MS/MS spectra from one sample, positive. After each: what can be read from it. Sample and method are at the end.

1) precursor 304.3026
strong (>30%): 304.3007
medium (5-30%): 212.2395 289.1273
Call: [M]+ of C21H38N; a weak lead is Benzododecinium, CCCCCCCCCCCC[N+](C)(C)Cc1ccccc1 or something close to it. This scan alone may not settle the call. tR 12.3 min.
Assigned peaks: m/z 212.2395 C14H30N+ (loss of C7H8) | m/z 304.3007 C21H38N+ (precursor)
Structure candidates for C21H38N [M]+, most likely first: Benzododecinium, CCCCCCCCCCCC[N+](C)(C)Cc1ccccc1, p=68% | not listed, p=32%

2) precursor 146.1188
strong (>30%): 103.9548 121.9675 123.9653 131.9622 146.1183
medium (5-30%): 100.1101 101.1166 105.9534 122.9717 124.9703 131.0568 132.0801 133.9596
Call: Likely inorganic or metal-containing ion. tR 12.6 min.

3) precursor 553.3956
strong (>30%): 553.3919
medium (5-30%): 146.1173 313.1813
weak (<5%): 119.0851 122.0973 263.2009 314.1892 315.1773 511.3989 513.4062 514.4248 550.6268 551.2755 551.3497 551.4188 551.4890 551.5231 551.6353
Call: Ion formula probably C30H58NaO5S+. This scan alone may not settle the call. tR 12.6 min.

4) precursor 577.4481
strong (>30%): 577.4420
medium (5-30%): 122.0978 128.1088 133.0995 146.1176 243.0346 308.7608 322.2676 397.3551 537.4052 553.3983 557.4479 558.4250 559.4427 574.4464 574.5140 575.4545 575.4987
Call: Ion formula probably C35H61O6+. This scan alone may not settle the call. tR 12.8 min.

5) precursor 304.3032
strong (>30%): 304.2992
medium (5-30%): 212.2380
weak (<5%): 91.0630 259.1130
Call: [M]+ of C21H38N; probably Benzododecinium, CCCCCCCCCCCC[N+](C)(C)Cc1ccccc1 or a near isomer. This scan alone may not settle the call. tR 12.8 min.
Assigned peaks: m/z 212.2380 C14H30N+ (loss of C7H8) | m/z 304.2992 C21H38N+ (precursor)
Structure candidates, most likely first: Benzododecinium, CCCCCCCCCCCC[N+](C)(C)Cc1ccccc1 as [M]+, p=35% | N-benzyltetradecan-1-amine, CCCCCCCCCCCCCCNCc1ccccc1 as [M+H]+, p=4% | N-benzyl-N-heptylheptan-1-amine, CCCCCCCN(CCCCCCC)Cc1ccccc1 as [M+H]+, p=3% | not listed, p=58%

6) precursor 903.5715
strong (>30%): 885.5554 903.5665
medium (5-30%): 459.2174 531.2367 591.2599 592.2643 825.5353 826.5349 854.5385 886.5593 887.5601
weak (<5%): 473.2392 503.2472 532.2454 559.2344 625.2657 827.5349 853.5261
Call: [M+H]+ of C55H74N4O7; a weak lead is C=Cc1c(C)c2cc3nc(c4c5nc(cc6[nH]c(cc1[nH]2)c(C)c6CC)C(C)=C5C(=O)OC4(O)C(=O)OC)C(CCC(=O)OCC=C(C)CCCC(C)CCCC(C)CCCC(C)C)C3C or something close to it. This scan alone may not settle the call. tR 13.2 min.
Assigned peaks: m/z 559.2344 C34H31N4O4+ | m/z 591.2599 C35H35N4O5+ | m/z 592.2643 C37H38NO6+ | m/z 625.2657 C35H37N4O7+ | m/z 853.5261 C54H69N4O5+ (loss of CH6O2) | m/z 885.5554 C55H73N4O6+ (loss of H2O) | m/z 903.5665 C55H75N4O7+ (precursor)
Structure candidates for C55H74N4O7 [M+H]+, most likely first: C=Cc1c(C)c2cc3nc(c4c5nc(cc6[nH]c(cc1[nH]2)c(C)c6CC)C(C)=C5C(=O)OC4(O)C(=O)OC)C(CCC(=O)OCC=C(C)CCCC(C)CCCC(C)CCCC(C)C)C3C, p=52% | not listed, p=48%

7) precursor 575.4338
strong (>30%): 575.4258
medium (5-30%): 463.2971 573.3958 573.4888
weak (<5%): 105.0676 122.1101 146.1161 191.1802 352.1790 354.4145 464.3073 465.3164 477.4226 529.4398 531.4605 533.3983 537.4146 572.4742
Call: Ion formula probably C33H60NaO6+. This scan alone may not settle the call. tR 13.2 min.

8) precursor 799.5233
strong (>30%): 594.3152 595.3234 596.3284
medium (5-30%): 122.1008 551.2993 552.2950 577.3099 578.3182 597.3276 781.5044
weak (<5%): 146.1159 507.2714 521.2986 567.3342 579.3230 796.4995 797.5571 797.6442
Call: Ion formula probably C51H67N4O4+. Likely class: Tetrapyrroles and derivatives. tR 13.4 min.
Assigned peaks: m/z 577.3099 C37H41N2O4+ | m/z 596.3284 C40H42N3O2+ | m/z 781.5044 C51H65N4O3+ (loss of H2O)
Structure candidates for C51H66N4O4 [M+H]+, most likely first: CCCC1=C(C)C2=NC1=CC1=C(CC)C3=C(O)CC(=C4NC(=C(C)C5=NC(=C2)C(C(C)O)=C5C)C(C)C4CCC(=O)OCC=C(C)CCC=C(C)CCC=C(C)C)C3=N1, p=33% | CCC1=C2C=C3N=C(C=C4N=C(C=C5NC(=C6CC(O)=C1C6=N2)C(CCC(=O)OCC=C(C)CCC=C(C)CCC=C(C)C)C5C)C(C)=C4C(C)O)C(C)=C3CC(C)C, p=17% | CC(C)=CCCC(C)=CCCC(C)=CCOC(=O)CCC1C2=C3CC(O)=C4C3=NC(=C4C)C=C3N=C(C=C4N=C(C(C)=C4C(C)O)C(C)=C(N2)C1C)C(C)=C3CC(C)C, p=10% | not listed, p=40%

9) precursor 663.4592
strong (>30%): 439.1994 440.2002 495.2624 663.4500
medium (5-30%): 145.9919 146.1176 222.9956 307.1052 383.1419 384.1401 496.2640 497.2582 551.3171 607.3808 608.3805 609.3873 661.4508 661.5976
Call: [M+H]+ of C42H63O4P, probably Tris(2,4-di-tert-butylphenyl)phosphate, CC(C)(C)c1ccc(OP(=O)(Oc2ccc(C(C)(C)C)cc2C(C)(C)C)Oc2ccc(C(C)(C)C)cc2C(C)(C)C)c(C(C)(C)C)c1. This scan alone may not settle the call. tR 14.0 min.
Assigned peaks: m/z 383.1419 C22H24O4P+ | m/z 439.1994 C26H32O4P+ | m/z 495.2624 C30H40O4P+ | m/z 663.4500 C42H64O4P+ (precursor)
Structure candidates for C42H63O4P [M+H]+, most likely first: Tris(2,4-di-tert-butylphenyl)phosphate, CC(C)(C)c1ccc(OP(=O)(Oc2ccc(C(C)(C)C)cc2C(C)(C)C)Oc2ccc(C(C)(C)C)cc2C(C)(C)C)c(C(C)(C)C)c1, p=71% | not listed, p=29%

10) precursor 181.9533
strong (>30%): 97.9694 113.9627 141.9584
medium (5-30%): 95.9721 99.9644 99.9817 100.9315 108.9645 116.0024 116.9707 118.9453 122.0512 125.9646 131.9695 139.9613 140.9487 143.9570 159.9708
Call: Likely inorganic or metal-containing ion. tR 14.5 min.

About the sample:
Organism: Cyanobacteria
MS platform: maXis
Preparation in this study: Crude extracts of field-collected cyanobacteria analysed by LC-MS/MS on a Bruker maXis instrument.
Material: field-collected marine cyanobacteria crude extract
Method: maXis LC-MS/MS
Study: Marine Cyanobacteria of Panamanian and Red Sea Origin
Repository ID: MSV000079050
